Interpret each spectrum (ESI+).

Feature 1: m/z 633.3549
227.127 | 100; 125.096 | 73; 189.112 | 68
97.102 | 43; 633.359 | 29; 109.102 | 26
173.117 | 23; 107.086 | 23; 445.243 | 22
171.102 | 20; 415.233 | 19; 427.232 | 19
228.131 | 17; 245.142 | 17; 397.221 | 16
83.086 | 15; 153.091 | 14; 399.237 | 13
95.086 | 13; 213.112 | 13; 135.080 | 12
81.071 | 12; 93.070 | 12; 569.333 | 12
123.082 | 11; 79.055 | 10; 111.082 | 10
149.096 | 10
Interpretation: Low-mass fragments fit 171.102 C9H15O3+, 109.102 C8H13+, 107.086 C8H11+, 97.102 C7H13+, 95.086 C7H11+, 93.070 C7H9+, 83.086 C6H11+, 81.071 C6H9+, 79.055 C6H7+. No confident formula. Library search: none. Eluted at 4.7 min.

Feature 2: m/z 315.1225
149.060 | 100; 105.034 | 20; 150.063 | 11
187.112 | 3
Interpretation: [M+H]+ of C18H18O5; probably Diethylene glycol dibenzoate, O=C(OCCOCCOC(=O)c1ccccc1)c1ccccc1 or a near isomer. (p = 0.89). Eluted at 5.2 min.
Ranked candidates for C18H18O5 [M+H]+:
  Diethylene glycol dibenzoate, O=C(OCCOCCOC(=O)c1ccccc1)c1ccccc1 42%
  other 58%
Assigned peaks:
  149.060 = C9H9O2+ loss of C9H10O3
  105.034 = C7H5O+

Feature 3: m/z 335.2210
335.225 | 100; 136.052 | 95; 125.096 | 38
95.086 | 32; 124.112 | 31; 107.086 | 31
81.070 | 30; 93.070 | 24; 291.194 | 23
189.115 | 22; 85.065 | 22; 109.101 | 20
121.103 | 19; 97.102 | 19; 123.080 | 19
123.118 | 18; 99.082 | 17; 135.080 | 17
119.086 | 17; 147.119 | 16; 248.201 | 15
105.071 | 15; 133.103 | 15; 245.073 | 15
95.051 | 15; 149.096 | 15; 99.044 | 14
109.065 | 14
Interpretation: Low-mass fragments fit 135.080 C9H11O+, 124.112 C8H14N+, 119.086 C9H11+, 109.101 C8H13+, 109.065 C7H9O+, 107.086 C8H11+, 99.044 C5H7O2+, 97.102 C7H13+, 95.086 C7H11+, 93.070 C7H9+, 85.065 C5H9O+, 81.070 C6H9+. No confident formula. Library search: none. Eluted at 4.7 min.

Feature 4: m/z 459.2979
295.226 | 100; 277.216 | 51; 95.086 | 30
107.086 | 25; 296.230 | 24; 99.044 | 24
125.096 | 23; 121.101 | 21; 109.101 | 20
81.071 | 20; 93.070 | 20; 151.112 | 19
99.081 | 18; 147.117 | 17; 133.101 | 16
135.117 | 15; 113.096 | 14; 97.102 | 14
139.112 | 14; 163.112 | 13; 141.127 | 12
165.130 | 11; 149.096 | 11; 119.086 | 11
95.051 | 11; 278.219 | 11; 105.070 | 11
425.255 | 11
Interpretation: Low-mass fragments fit 147.117 C11H15+, 139.112 C9H15O+, 135.117 C10H15+, 133.101 C10H13+, 121.101 C9H13+, 119.086 C9H11+, 113.096 C7H13O+, 109.101 C8H13+, 107.086 C8H11+, 105.070 C8H9+, 99.081 C6H11O+, 99.044 C5H7O2+, 97.102 C7H13+, 95.086 C7H11+, 93.070 C7H9+. Candidate ion formulas, none certain: C23H44N2O5P+ (90% of fragment height). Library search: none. Eluted at 4.6 min.

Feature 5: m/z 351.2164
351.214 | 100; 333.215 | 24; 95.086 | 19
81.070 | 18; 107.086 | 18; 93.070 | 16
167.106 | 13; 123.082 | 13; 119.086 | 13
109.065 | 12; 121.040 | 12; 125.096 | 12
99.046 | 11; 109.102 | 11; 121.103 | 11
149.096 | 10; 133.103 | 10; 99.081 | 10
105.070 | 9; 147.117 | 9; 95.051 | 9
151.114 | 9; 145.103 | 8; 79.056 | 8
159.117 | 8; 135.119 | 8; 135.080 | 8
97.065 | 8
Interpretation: Low-mass fragments fit 159.117 C12H15+, 149.096 C10H13O+, 147.117 C11H15+, 119.086 C9H11+, 109.102 C8H13+, 109.065 C7H9O+, 107.086 C8H11+, 105.070 C8H9+, 99.081 C6H11O+, 97.065 C6H9O+, 95.086 C7H11+, 93.070 C7H9+, 81.070 C6H9+. No confident formula. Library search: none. Eluted at 4.7 min.

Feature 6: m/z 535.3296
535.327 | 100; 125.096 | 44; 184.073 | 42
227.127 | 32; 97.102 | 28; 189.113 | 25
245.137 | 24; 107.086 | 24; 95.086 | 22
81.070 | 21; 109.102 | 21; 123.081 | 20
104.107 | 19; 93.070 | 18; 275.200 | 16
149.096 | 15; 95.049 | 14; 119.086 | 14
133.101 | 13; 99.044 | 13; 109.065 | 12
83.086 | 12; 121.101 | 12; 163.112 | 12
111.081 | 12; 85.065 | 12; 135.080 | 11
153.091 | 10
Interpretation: Low-mass fragments fit 163.112 C11H15O+, 133.101 C10H13+, 121.101 C9H13+, 119.086 C9H11+, 111.081 C7H11O+, 109.102 C8H13+, 109.065 C7H9O+, 107.086 C8H11+, 104.107 C5H14NO+, 99.044 C5H7O2+, 97.102 C7H13+, 95.086 C7H11+, 95.049 C6H7O+, 93.070 C7H9+, 85.065 C5H9O+, 83.086 C6H11+, 81.070 C6H9+. Often a marker: 104.107 (choline); isomers are possible. No confident formula. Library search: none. Eluted at 4.7 min.

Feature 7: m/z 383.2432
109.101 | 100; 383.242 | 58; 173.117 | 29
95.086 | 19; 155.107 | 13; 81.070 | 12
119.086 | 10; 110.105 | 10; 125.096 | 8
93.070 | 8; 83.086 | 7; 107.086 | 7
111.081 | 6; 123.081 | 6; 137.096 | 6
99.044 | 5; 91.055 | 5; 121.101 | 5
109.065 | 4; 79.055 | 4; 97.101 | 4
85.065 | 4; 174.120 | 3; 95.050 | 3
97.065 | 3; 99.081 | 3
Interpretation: Tentative composition C21H35O6+. (p = 0.73). Eluted at 4.8 min.
Assigned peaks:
  383.242 = C21H35O6+ precursor
  173.117 = C9H17O3+
  155.107 = C9H15O2+
  137.096 = C9H13O+
  121.101 = C9H13+
  119.086 = C9H11+
  111.081 = C7H11O+
  109.101 = C8H13+
  107.086 = C8H11+
  99.044 = C5H7O2+
  95.086 = C7H11+
  93.070 = C7H9+
  91.055 = C7H7+
  83.086 = C6H11+
  81.070 = C6H9+

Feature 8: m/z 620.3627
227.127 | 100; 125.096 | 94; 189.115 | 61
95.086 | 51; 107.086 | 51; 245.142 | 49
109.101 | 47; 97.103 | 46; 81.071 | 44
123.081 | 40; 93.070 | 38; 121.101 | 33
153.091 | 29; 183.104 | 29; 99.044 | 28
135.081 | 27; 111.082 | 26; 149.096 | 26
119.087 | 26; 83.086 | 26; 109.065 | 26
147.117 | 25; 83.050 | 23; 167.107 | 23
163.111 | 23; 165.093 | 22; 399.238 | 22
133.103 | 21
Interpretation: Tentative composition C30H54NO12+. (p = 0.88). Eluted at 5.0 min.
Assigned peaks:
  399.238 = C21H35O7+
  245.142 = C15H19NO2+•
  227.127 = C12H19O4+
  189.115 = C12H15NO+•
  183.104 = C13H13N+•
  167.107 = C10H15O2+
  163.111 = C11H15O+
  153.091 = C9H13O2+
  149.096 = C10H13O+
  147.117 = C11H15+
  135.081 = C9H11O+
  121.101 = C9H13+
  109.101 = C8H13+
  109.065 = C7H9O+
  107.086 = C8H11+
  99.044 = C5H7O2+
  95.086 = C7H11+
  93.070 = C7H9+
  83.086 = C6H11+
  83.050 = C5H7O+

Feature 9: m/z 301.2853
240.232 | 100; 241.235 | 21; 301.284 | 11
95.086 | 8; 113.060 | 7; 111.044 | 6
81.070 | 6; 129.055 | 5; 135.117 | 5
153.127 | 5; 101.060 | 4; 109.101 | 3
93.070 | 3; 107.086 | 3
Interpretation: [M+H]+ of C17H36N2O2; probably lauramidopropyl dimethylamine oxide, CCCCCCCCCCCC(=O)NCCC[N+](C)(C)[O-] or a near isomer. Class: Fatty Acyls. (p = 0.73). Eluted at 4.6 min.
Ranked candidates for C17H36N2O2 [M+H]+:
  lauramidopropyl dimethylamine oxide, CCCCCCCCCCCC(=O)NCCC[N+](C)(C)[O-] 73%
  other 27%
Assigned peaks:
  301.284 = C17H37N2O2+ precursor
  240.232 = C15H30NO+ loss of C2H7NO
  153.127 = C10H17O+ loss of C7H20N2O
  135.117 = C10H15+ loss of C7H22N2O2
  113.060 = C6H9O2+ loss of C11H28N2
  111.044 = C6H7O2+ loss of C11H30N2
  101.060 = C5H9O2+
  95.086 = C7H11+
  81.070 = C6H9+

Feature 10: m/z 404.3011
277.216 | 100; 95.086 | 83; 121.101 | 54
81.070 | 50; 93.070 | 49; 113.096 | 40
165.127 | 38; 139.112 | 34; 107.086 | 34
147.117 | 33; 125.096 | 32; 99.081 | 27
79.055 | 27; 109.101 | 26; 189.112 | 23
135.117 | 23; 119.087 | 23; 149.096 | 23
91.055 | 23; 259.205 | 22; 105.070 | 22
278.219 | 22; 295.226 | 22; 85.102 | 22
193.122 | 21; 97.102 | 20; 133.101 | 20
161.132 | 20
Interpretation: Tentatively the lipid MG 18:2;O2 (C21H38O6, [M+NH4]+). (p = 0.51). Eluted at 4.9 min.
Assigned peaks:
  295.226 = C18H31O3+ loss of C3H11NO3
  277.216 = C18H29O2+ loss of C3H13NO4
  259.205 = C18H27O+ loss of C3H15NO5
  193.122 = C12H17O2+
  189.112 = C9H17O4+
  165.127 = C11H17O+
  161.132 = C12H17+
  149.096 = C10H13O+
  147.117 = C11H15+
  139.112 = C9H15O+
  135.117 = C10H15+
  133.101 = C10H13+
  121.101 = C9H13+
  113.096 = C7H13O+
  109.101 = C8H13+
  107.086 = C8H11+
  105.070 = C8H9+
  99.081 = C6H11O+
  97.102 = C7H13+
  95.086 = C7H11+
  93.070 = C7H9+
  91.055 = C7H7+
  85.102 = C6H13+
  81.070 = C6H9+
  79.055 = C6H7+

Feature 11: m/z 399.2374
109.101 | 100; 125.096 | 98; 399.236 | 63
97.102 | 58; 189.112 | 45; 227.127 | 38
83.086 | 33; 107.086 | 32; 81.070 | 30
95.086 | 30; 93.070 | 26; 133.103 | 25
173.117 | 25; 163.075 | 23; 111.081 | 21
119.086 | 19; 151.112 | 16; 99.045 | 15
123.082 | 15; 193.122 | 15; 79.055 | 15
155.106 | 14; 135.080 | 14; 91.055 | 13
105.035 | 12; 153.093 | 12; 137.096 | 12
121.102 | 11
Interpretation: C21H35O7+; most likely C21H34O7 as [M+H]+. No structure assigned. (p = 0.71). Eluted at 4.8 min.
Assigned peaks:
  399.236 = C21H35O7+ precursor
  227.127 = C12H19O4+ loss of C9H16O3
  193.122 = C12H17O2+
  189.112 = C9H17O4+
  173.117 = C9H17O3+
  163.075 = C10H11O2+
  155.106 = C9H15O2+
  151.112 = C10H15O+
  137.096 = C9H13O+
  135.080 = C9H11O+
  121.102 = C9H13+
  119.086 = C9H11+
  111.081 = C7H11O+
  109.101 = C8H13+
  107.086 = C8H11+
  97.102 = C7H13+
  95.086 = C7H11+
  93.070 = C7H9+
  91.055 = C7H7+
  83.086 = C6H11+
  81.070 = C6H9+
  79.055 = C6H7+

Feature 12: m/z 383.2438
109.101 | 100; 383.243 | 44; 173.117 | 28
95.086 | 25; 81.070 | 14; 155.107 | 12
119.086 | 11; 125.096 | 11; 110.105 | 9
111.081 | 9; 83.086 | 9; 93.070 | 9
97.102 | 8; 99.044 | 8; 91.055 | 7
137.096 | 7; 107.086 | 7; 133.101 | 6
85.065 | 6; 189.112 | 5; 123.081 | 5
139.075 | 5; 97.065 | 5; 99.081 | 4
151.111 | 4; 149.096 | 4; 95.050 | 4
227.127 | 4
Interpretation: Tentative composition C21H35O6+. (p = 0.73). Eluted at 4.7 min.
Assigned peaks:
  383.243 = C21H35O6+ precursor
  227.127 = C12H19O4+ loss of C9H16O2
  189.112 = C9H17O4+ loss of C12H18O2
  173.117 = C9H17O3+
  155.107 = C9H15O2+
  151.111 = C10H15O+
  149.096 = C10H13O+
  139.075 = C8H11O2+
  137.096 = C9H13O+
  133.101 = C10H13+
  119.086 = C9H11+
  111.081 = C7H11O+
  109.101 = C8H13+
  107.086 = C8H11+
  99.081 = C6H11O+
  99.044 = C5H7O2+
  97.102 = C7H13+
  97.065 = C6H9O+
  95.086 = C7H11+
  95.050 = C6H7O+
  93.070 = C7H9+
  91.055 = C7H7+
  85.065 = C5H9O+
  83.086 = C6H11+
  81.070 = C6H9+

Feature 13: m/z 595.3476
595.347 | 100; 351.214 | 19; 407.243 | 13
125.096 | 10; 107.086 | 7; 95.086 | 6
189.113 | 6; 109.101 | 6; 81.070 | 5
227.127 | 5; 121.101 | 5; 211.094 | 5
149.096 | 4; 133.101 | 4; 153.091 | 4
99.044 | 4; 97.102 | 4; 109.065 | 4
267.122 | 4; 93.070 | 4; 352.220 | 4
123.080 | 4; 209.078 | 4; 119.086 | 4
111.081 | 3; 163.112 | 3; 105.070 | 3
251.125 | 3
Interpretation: Tentative composition C32H51O10+. This ion alone may not settle the call. (p = 0.59). Eluted at 4.7 min.
Assigned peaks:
  595.347 = C32H51O10+ precursor
  407.243 = C23H35O6+ loss of C9H16O4
  267.122 = C14H19O5+
  227.127 = C12H19O4+
  189.113 = C9H17O4+
  163.112 = C11H15O+
  153.091 = C9H13O2+
  149.096 = C10H13O+
  133.101 = C10H13+
  121.101 = C9H13+
  119.086 = C9H11+
  111.081 = C7H11O+
  109.101 = C8H13+
  109.065 = C7H9O+
  107.086 = C8H11+
  105.070 = C8H9+
  99.044 = C5H7O2+
  97.102 = C7H13+
  95.086 = C7H11+
  93.070 = C7H9+
  81.070 = C6H9+

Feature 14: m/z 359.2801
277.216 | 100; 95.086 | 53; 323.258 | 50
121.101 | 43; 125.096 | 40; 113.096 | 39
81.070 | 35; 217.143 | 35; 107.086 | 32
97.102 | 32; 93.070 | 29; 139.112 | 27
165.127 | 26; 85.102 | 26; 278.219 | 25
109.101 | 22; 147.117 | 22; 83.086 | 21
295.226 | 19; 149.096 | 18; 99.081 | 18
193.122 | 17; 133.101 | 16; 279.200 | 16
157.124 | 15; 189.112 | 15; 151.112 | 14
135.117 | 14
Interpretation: Tentatively the lipid FA 18:1;O3 ethyl ester (C20H38O5, [M+H]+). (p = 0.50). Eluted at 5.2 min.
Assigned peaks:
  323.258 = C20H35O3+ loss of 2 H2O
  295.226 = C18H31O3+ loss of C2H8O2
  277.216 = C18H29O2+ loss of C2H10O3
  217.143 = C11H21O4+ loss of C9H18O
  193.122 = C12H17O2+ loss of C8H22O3
  189.112 = C9H17O4+ loss of C11H22O
  165.127 = C11H17O+ loss of C9H22O4
  151.112 = C10H15O+
  149.096 = C10H13O+
  147.117 = C11H15+
  139.112 = C9H15O+
  135.117 = C10H15+
  133.101 = C10H13+
  121.101 = C9H13+
  113.096 = C7H13O+
  109.101 = C8H13+
  107.086 = C8H11+
  99.081 = C6H11O+
  97.102 = C7H13+
  95.086 = C7H11+
  93.070 = C7H9+
  85.102 = C6H13+
  83.086 = C6H11+
  81.070 = C6H9+

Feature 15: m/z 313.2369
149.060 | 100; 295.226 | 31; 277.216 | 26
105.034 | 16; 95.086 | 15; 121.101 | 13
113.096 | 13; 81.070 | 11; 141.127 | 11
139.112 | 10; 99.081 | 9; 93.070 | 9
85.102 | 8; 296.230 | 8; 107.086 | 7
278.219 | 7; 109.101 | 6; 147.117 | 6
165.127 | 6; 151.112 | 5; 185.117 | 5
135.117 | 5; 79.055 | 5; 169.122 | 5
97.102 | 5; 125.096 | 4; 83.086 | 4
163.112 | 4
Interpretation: C18H33O4+; most likely C18H32O4 as [M+H]+. No structure assigned. (p = 0.76). Eluted at 5.1 min.
Assigned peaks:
  295.226 = C18H31O3+ loss of H2O
  277.216 = C18H29O2+ loss of 2 H2O
  185.117 = C10H17O3+ loss of C8H16O
  169.122 = C10H17O2+ loss of C8H16O2
  165.127 = C11H17O+ loss of C7H16O3
  163.112 = C11H15O+ loss of C7H18O3
  151.112 = C10H15O+ loss of C8H18O3
  149.060 = C9H9O2+ loss of C9H24O2
  147.117 = C11H15+ loss of C7H18O4
  141.127 = C9H17O+ loss of C9H16O3
  139.112 = C9H15O+ loss of C9H18O3
  135.117 = C10H15+ loss of C8H18O4
  121.101 = C9H13+ loss of C9H20O4
  113.096 = C7H13O+
  109.101 = C8H13+
  107.086 = C8H11+
  105.034 = C7H5O+
  99.081 = C6H11O+
  97.102 = C7H13+
  95.086 = C7H11+
  93.070 = C7H9+
  85.102 = C6H13+
  83.086 = C6H11+
  81.070 = C6H9+
  79.055 = C6H7+

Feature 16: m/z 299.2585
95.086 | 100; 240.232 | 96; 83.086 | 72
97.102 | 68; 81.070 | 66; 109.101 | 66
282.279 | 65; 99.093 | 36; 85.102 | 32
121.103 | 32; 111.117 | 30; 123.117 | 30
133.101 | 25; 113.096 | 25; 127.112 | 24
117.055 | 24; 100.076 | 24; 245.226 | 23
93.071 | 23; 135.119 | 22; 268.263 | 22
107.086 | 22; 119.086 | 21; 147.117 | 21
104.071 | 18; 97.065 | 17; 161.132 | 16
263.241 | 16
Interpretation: C18H35O3+; most likely C18H34O3 as [M+H]+. No structure assigned. (p = 0.77). Eluted at 5.0 min.
Ranked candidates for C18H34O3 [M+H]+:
  FA 18:1+1O, CCCCCCCCC1OC1CCCCCCCC(=O)O 30%
  10-Oxooctadecanoic acid, CCCCCCCCC(=O)CCCCCCCCC(=O)O 5%
  12-Oxooctadecanoic acid, CCCCCCC(=O)CCCCCCCCCCC(=O)O 4%
  other 61%
Assigned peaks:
  245.226 = C18H29+ loss of 3 H2O
  161.132 = C12H17+ loss of C6H18O3
  147.117 = C11H15+ loss of C7H20O3
  133.101 = C10H13+ loss of C8H22O3
  127.112 = C8H15O+ loss of C10H20O2
  123.117 = C9H15+ loss of C9H20O3
  119.086 = C9H11+ loss of C9H24O3
  117.055 = C5H9O3+ loss of C13H26
  113.096 = C7H13O+ loss of C11H22O2
  111.117 = C8H15+ loss of C10H20O3
  109.101 = C8H13+ loss of C10H22O3
  107.086 = C8H11+ loss of C10H24O3
  97.102 = C7H13+
  97.065 = C6H9O+
  95.086 = C7H11+
  85.102 = C6H13+
  83.086 = C6H11+
  81.070 = C6H9+

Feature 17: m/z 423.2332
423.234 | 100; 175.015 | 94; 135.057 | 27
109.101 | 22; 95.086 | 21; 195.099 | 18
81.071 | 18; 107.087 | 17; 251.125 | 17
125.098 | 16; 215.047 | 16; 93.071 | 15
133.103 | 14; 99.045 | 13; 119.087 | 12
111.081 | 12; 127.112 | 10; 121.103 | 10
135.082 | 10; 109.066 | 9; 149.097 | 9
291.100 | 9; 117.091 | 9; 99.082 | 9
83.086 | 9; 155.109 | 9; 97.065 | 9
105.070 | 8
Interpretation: C21H36NaO7+; most likely C21H36O7 as [M+Na]+. No structure assigned. A better scan would help confirm this. (p = 0.76). Eluted at 4.6 min.
Assigned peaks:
  423.234 = C21H36NaO7+ precursor
  251.125 = C12H20NaO4+ loss of C9H16O3
  195.099 = C9H16NaO3+
  149.097 = C10H13O+
  127.112 = C8H15O+
  117.091 = C6H13O2+
  111.081 = C7H11O+
  109.101 = C8H13+
  105.070 = C8H9+
  99.045 = C5H7O2+
  97.065 = C6H9O+
  95.086 = C7H11+
  83.086 = C6H11+
  81.071 = C6H9+

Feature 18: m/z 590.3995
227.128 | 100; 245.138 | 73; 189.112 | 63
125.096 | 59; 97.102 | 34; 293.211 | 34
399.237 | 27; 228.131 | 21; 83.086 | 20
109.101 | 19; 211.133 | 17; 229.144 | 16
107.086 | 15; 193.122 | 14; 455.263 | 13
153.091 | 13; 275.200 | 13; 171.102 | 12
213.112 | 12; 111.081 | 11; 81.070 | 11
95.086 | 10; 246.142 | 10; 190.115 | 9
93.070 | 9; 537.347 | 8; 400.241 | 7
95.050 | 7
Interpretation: Low-mass fragments fit 111.081 C7H11O+, 109.101 C8H13+, 107.086 C8H11+, 97.102 C7H13+, 95.086 C7H11+, 95.050 C6H7O+, 93.070 C7H9+, 83.086 C6H11+, 81.070 C6H9+. Candidate ion formulas, none certain: C29H56N3O9+ (92% of fragment height). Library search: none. Eluted at 4.7 min.

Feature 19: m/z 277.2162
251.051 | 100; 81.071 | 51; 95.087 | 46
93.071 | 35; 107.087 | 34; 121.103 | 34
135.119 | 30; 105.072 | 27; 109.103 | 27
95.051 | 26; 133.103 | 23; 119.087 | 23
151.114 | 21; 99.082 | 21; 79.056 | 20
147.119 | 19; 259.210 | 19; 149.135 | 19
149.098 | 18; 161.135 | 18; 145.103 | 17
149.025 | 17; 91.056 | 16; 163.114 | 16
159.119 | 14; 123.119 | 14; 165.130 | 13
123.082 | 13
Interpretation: No confident formula. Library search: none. Eluted at 4.8 min.

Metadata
Listed for the study as a whole: Homo sapiens, environmental samples
Acquired on: Orbitrap (Q-Exactive)
Study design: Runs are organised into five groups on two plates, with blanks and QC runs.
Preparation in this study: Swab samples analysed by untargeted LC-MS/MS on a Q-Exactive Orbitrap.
Material: swab
